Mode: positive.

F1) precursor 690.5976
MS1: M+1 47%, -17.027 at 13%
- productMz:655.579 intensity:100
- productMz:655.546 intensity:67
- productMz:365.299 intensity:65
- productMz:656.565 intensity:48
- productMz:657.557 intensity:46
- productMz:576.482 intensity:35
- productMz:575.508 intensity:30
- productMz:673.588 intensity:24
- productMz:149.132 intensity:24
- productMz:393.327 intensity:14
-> Best ion formula, uncertain: C43H80NO5+. Much of the strong signal is not assigned to this ion. RT 5.8 min. Energy setting: 20.

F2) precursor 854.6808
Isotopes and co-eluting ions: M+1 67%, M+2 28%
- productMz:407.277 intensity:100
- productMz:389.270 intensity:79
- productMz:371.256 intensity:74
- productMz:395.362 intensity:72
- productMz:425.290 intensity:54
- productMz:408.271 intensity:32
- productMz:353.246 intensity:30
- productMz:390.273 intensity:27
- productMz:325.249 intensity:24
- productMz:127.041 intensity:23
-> Best ion formula, uncertain: C53H92NO7+. A better scan would help confirm this. RT 5.8 min. Energy setting: 20.

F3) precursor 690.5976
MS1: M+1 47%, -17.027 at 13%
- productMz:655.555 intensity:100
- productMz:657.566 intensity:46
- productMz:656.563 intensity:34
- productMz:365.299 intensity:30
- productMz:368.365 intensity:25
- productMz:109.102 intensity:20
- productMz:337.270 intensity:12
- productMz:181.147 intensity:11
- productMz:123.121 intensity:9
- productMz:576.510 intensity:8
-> Best ion formula, uncertain: C43H80NO5+. RT 5.8 min. Energy setting: 20.

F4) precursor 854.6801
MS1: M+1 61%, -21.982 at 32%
- productMz:694.663 intensity:100 id:C48H86O2+•
- productMz:676.666 intensity:71 id:C44H86NO3+
- productMz:389.270 intensity:15 id:C24H37O4+
- productMz:262.249 intensity:14
- productMz:658.641 intensity:11 id:C48H82+•
- productMz:407.283 intensity:10 id:C27H37NO2+•
- productMz:395.366 intensity:9 id:C29H47+
- productMz:280.260 intensity:8
- productMz:371.257 intensity:8 id:C24H35O3+
- productMz:298.277 intensity:7
-> Best ion formula, uncertain: C53H92NO7+. A better scan would help confirm this. (p = 0.84). RT 5.9 min. Energy setting: 20.

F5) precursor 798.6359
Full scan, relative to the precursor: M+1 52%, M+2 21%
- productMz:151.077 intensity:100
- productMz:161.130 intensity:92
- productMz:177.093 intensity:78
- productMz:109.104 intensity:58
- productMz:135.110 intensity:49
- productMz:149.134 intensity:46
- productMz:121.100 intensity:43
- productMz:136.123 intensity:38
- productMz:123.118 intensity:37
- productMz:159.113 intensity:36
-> Best ion formula, uncertain: C46H88NO9+. A better scan would help confirm this. Much of the strong signal is not assigned to this ion. RT 6.0 min. Energy setting: 20.

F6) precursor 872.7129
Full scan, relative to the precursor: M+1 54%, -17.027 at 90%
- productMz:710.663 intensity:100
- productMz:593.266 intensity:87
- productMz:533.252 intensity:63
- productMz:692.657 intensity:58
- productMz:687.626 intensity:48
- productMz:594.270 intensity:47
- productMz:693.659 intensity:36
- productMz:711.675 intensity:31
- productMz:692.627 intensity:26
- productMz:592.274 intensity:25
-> Composition C50H98NO10+; not identified further. A better scan would help confirm this. RT 5.8 min. Energy setting: 20.

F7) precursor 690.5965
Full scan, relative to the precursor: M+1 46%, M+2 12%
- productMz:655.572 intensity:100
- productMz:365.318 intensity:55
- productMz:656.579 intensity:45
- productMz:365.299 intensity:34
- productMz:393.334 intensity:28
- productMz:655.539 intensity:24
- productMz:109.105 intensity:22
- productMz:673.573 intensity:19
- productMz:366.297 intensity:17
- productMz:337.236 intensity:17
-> Best ion formula, uncertain: C43H80NO5+. A better scan would help confirm this. RT 5.8 min. Energy setting: 20.

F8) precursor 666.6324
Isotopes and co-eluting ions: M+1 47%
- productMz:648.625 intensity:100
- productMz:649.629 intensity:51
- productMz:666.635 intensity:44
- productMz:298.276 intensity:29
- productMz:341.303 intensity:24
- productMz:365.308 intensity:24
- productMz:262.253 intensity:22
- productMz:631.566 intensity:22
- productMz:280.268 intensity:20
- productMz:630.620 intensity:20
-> Composition C42H84NO4+; not identified further. A better scan would help confirm this. RT 6.0 min. Energy setting: 20.

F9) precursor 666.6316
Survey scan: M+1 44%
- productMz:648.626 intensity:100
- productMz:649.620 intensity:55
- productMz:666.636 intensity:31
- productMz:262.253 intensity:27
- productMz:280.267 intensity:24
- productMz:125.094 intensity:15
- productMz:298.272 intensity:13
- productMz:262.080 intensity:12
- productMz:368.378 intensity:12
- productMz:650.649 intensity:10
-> Composition C42H84NO4+; not identified further. A better scan would help confirm this. RT 5.9 min. Energy setting: 20.

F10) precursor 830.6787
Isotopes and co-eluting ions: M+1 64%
- productMz:401.285 intensity:100 id:C29H37O+
- productMz:395.373 intensity:53
- productMz:127.040 intensity:43
- productMz:383.276 intensity:35 id:C29H35+
- productMz:403.275 intensity:34 id:C24H37NO4+•
- productMz:401.309 intensity:32 id:C29H39N+•
- productMz:161.134 intensity:31
- productMz:238.078 intensity:24 id:C19H10+•
- productMz:395.337 intensity:23
- productMz:187.167 intensity:21
-> Composition C51H92NO7+; not identified further. A better scan would help confirm this. (p = 0.98). RT 5.9 min. Energy setting: 20.

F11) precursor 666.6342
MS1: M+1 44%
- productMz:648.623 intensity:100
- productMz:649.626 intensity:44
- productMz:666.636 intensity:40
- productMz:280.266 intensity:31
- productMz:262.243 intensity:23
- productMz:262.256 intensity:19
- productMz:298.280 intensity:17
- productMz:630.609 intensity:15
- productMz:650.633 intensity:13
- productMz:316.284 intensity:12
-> Composition C42H84NO4+; not identified further. A better scan would help confirm this. RT 5.9 min. Energy setting: 20.

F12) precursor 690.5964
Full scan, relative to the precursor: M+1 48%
- productMz:365.304 intensity:100 id:C23H41O3+
- productMz:655.567 intensity:27 id:C43H75O4+ loss of H2O + NH3
- productMz:393.335 intensity:26 id:C25H45O3+
- productMz:656.559 intensity:23 id:C42H74NO4+ loss of CH6O
- productMz:337.276 intensity:17 id:C21H37O3+
- productMz:366.304 intensity:15
- productMz:675.575 intensity:14
- productMz:291.267 intensity:10 id:C20H35O+
- productMz:673.590 intensity:10
- productMz:673.555 intensity:9
-> Best ion formula, uncertain: C43H80NO5+. A better scan would help confirm this. (p = 0.73). RT 5.8 min. Energy setting: 20.

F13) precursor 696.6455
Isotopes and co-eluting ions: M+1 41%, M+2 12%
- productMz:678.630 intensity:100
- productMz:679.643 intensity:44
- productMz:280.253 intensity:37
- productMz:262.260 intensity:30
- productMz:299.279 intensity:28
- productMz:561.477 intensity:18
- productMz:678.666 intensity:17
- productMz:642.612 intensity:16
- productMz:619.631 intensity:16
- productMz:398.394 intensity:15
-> Best ion formula, uncertain: C43H86NO5+. RT 6.0 min. Energy setting: 20.

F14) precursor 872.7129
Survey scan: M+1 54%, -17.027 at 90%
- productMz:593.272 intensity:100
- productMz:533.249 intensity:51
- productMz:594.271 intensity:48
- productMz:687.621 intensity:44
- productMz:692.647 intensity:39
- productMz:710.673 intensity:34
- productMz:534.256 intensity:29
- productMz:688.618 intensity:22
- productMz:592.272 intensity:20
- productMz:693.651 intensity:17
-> Composition C50H98NO10+; not identified further. A better scan would help confirm this. RT 5.9 min. Energy setting: 20.

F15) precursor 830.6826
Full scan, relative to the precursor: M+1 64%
- productMz:401.289 intensity:100 id:C22H41O6+
- productMz:402.292 intensity:31
- productMz:261.253 intensity:30
- productMz:239.238 intensity:29 id:C16H31O+
- productMz:395.366 intensity:25 id:C29H47+
- productMz:383.275 intensity:25 id:C29H35+
- productMz:395.350 intensity:15
- productMz:384.274 intensity:14 id:C21H38NO5+
- productMz:127.046 intensity:13
- productMz:383.291 intensity:9
-> [M+NH4]+ of C51H88O7; probably 16:0-Glc-Stigmasterol, CCCCCCCCCCCCCCCC(=O)OCC1OC(OC2CCC3(C)C(=CCC4C3CCC3(C)C(C(C)C=CC(CC)C(C)C)CCC43)C2)C(O)C(O)C1O or a near isomer. (p = 0.74). RT 5.9 min. Energy setting: 20.
Ranked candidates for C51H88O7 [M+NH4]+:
- 0.16 16:0-Glc-Stigmasterol, CCCCCCCCCCCCCCCC(=O)OCC1OC(OC2CCC3(C)C(=CCC4C3CCC3(C)C(C(C)C=CC(CC)C(C)C)CCC43)C2)C(O)C(O)C1O
- 0.11 CCCCCCCCCCCCCCCC(=O)OCC1OC(OC2CCC3(C)C(CC=C4C3CCC3(C)C4CCC3C(C)C=CC(CC)C(C)C)C2)C(O)C(O)C1O
- 0.08 Isofucosterol 3-O-[6-O-Hexadecanoyl-b-glucopyranoside], CC=C(CCC(C)C1CCC2C3CC=C4CC(OC5OC(COC(=O)CCCCCCCCCCCCCCC)C(O)C(O)C5O)CCC4(C)C3CCC12C)C(C)C
- 0.07 C=C(C)C(CC)CCC(C)C1CCC2C3CC=C4CC(OC5OC(COC(=O)CCCCCCCCCCCCCCC)C(O)C(O)C5O)CCC4(C)C3CCC12C
- 0.07 CCCCCCCCCCCCCCCCC(=O)OCC1OC(OC2CCC3(C)C(=CCC4C3CCC3(C)C(C(C)C=CC(C)C(C)C)CCC43)C2)C(O)C(O)C1O
- 0.51 none of these

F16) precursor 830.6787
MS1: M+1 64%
- productMz:401.295 intensity:100 id:C25H39NO3+•
- productMz:239.240 intensity:35
- productMz:383.274 intensity:33 id:C29H35+
- productMz:402.288 intensity:31 id:C21H40NO6+
- productMz:395.378 intensity:19
- productMz:402.308 intensity:12
- productMz:397.371 intensity:11 id:C28H47N+•
- productMz:137.136 intensity:11
- productMz:257.229 intensity:10
- productMz:109.100 intensity:10 id:C8H13+
-> Composition C51H92NO7+; not identified further. A better scan would help confirm this. (p = 0.97). RT 5.9 min. Energy setting: 20.

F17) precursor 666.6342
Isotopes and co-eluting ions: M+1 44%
- productMz:648.628 intensity:100 id:C42H82NO3+ loss of H2O
- productMz:649.631 intensity:43
- productMz:280.264 intensity:36 id:C18H34NO+
- productMz:298.272 intensity:26
- productMz:262.254 intensity:24 id:C18H32N+
- productMz:316.287 intensity:13 id:C18H38NO3+
- productMz:630.617 intensity:13 id:C42H80NO2+ loss of 2 H2O
- productMz:368.389 intensity:12 id:C24H50NO+
- productMz:650.635 intensity:10
- productMz:281.269 intensity:9
-> Likely formula C42H83NO4 ([M+H]+, ion C42H84NO4+). A better scan would help confirm this. (p = 0.82). RT 5.9 min. Energy setting: 20.

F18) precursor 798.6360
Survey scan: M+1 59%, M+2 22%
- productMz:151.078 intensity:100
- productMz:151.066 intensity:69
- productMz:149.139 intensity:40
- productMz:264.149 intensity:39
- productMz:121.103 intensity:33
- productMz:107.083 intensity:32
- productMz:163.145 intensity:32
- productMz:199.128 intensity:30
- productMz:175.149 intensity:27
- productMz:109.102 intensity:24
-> Best ion formula, uncertain: C46H88NO9+. A better scan would help confirm this. Much of the strong signal is not assigned to this ion. RT 6.0 min. Energy setting: 20.

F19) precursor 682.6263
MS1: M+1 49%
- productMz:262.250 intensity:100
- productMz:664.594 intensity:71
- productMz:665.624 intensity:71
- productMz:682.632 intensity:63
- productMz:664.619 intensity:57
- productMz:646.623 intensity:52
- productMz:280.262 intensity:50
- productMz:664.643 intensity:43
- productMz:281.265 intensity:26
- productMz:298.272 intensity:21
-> Composition C42H84NO5+; not identified further. A better scan would help confirm this. Much of the strong signal is not assigned to this ion. RT 5.8 min. Energy setting: 20.

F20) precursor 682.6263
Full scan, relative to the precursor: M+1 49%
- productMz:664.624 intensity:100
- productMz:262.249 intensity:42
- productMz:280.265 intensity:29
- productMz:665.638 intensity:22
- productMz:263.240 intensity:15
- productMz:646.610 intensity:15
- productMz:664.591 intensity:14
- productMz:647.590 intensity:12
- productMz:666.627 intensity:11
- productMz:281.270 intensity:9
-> Composition C42H84NO5+; not identified further. A better scan would help confirm this. RT 5.8 min. Energy setting: 20.

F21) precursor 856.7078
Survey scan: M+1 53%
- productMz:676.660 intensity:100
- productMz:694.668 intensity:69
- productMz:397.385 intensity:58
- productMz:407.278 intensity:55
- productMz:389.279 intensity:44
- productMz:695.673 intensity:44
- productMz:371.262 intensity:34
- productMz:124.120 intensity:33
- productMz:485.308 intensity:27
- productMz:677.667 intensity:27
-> A weak lead: HexCer 44:2;O3, C50H95NO9, [M+H]+. The selected precursor is its M+2 isotope peak. (p = 0.62). RT 5.9 min. Energy setting: 20.

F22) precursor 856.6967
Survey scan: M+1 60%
- productMz:397.380 intensity:100
- productMz:389.268 intensity:64 id:C24H37O4+
- productMz:407.281 intensity:62 id:C24H39O5+
- productMz:371.261 intensity:33
- productMz:398.386 intensity:33
- productMz:371.245 intensity:26 id:C20H35O6+
- productMz:408.279 intensity:25
- productMz:425.294 intensity:23 id:C27H39NO3+•
- productMz:317.244 intensity:19
- productMz:353.244 intensity:16
-> Composition C53H94NO7+; not identified further. Class: Steroids and steroid derivatives. (p = 0.98). RT 6.0 min. Energy setting: 20.

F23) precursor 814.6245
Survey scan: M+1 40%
- productMz:673.603 intensity:100
- productMz:674.614 intensity:48
- productMz:674.588 intensity:16 id:C39H81NO5P+
- productMz:675.609 intensity:9
- productMz:687.645 intensity:8
- productMz:688.625 intensity:6 id:C44H82NO4+
- productMz:814.623 intensity:6
- productMz:111.116 intensity:6
- productMz:387.280 intensity:5
- productMz:676.612 intensity:5
-> Best ion formula, uncertain: C46H89NO8P+. A better scan would help confirm this. (p = 0.73). RT 5.8 min. Energy setting: 20.

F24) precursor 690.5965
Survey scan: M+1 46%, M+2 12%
- productMz:365.306 intensity:100 id:C23H41O3+
- productMz:655.558 intensity:59
- productMz:656.572 intensity:31 id:C43H76O4+•
- productMz:366.314 intensity:20
- productMz:673.581 intensity:18 id:C43H77O5+ loss of NH3
- productMz:393.331 intensity:17
- productMz:121.102 intensity:16 id:C9H13+
- productMz:674.560 intensity:15
- productMz:655.594 intensity:14 id:C43H77NO3+•
- productMz:673.551 intensity:13
-> Likely formula C43H76O5 ([M+NH4]+, ion C43H80NO5+). Class: Glycerolipids. (p = 0.75). RT 5.8 min. Energy setting: 20.

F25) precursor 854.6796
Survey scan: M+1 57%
- productMz:694.665 intensity:100 id:C48H86O2+•
- productMz:395.362 intensity:69
- productMz:407.268 intensity:69 id:C23H37NO5+•
- productMz:389.278 intensity:67
- productMz:389.427 intensity:64
- productMz:407.285 intensity:52 id:C27H37NO2+•
- productMz:425.289 intensity:51 id:C24H41O6+
- productMz:676.645 intensity:45
- productMz:371.266 intensity:45
- productMz:389.262 intensity:43
-> Best ion formula, uncertain: C53H92NO7+. A better scan would help confirm this. (p = 0.73). RT 5.9 min. Energy setting: 20.

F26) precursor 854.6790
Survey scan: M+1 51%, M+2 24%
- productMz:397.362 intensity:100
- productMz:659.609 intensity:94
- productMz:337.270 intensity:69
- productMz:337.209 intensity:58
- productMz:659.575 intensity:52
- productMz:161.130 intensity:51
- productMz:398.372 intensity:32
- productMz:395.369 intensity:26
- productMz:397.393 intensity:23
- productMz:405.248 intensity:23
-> Best ion formula, uncertain: C53H92NO7+. A better scan would help confirm this. RT 5.8 min. Energy setting: 20.

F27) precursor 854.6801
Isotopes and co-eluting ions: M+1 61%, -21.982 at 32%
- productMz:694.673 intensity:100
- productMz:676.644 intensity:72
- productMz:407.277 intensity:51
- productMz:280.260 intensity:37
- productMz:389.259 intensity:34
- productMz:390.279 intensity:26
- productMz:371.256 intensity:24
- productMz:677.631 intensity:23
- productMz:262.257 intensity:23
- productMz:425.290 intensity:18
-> Best ion formula, uncertain: C53H92NO7+. A better scan would help confirm this. RT 5.9 min. Energy setting: 20.

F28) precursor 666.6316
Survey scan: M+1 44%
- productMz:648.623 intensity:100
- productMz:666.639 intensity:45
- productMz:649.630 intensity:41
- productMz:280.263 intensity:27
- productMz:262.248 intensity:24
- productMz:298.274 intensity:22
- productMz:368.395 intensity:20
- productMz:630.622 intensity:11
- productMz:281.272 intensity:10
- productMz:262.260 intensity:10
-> Composition C42H84NO4+; not identified further. A better scan would help confirm this. RT 5.9 min. Energy setting: 20.

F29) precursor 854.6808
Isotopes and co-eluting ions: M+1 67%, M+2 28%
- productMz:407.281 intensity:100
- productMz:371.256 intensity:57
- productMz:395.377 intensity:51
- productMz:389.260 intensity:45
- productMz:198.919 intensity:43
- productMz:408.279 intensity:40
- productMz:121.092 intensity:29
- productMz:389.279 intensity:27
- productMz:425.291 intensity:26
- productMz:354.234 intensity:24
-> Best ion formula, uncertain: C53H92NO7+. A better scan would help confirm this. RT 5.8 min. Energy setting: 20.

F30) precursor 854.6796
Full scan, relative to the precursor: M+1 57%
- productMz:407.273 intensity:100 id:C31H35+
- productMz:389.267 intensity:74
- productMz:371.260 intensity:65 id:C24H35O3+
- productMz:353.245 intensity:45
- productMz:425.293 intensity:44 id:C24H41O6+
- productMz:395.362 intensity:30
- productMz:676.653 intensity:27 id:C48H84O+•
- productMz:408.283 intensity:22 id:C31H36+•
- productMz:137.130 intensity:21
- productMz:343.261 intensity:21
-> [M+NH4]+ of C53H88O7; a weak lead is CCCCCC=CCC=CCCCCCCCC(=O)OCC1OC(OC2CCC3(C)C(=CCC4C3CCC3(C)C(C(C)C=CC(CC)C(C)C)CCC43)C2)C(O)C(O)C1O or something close to it. A better scan would help confirm this. (p = 0.69). RT 5.9 min. Energy setting: 20.

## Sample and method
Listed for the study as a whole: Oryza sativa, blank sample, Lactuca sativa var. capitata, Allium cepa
Instrument: Waters Xevo G2 Q-Tof
This injection: organism: Lagenaria siceraria; tissue: leaf, stem; growth med: soil (promix and vermiculite)
Dataset: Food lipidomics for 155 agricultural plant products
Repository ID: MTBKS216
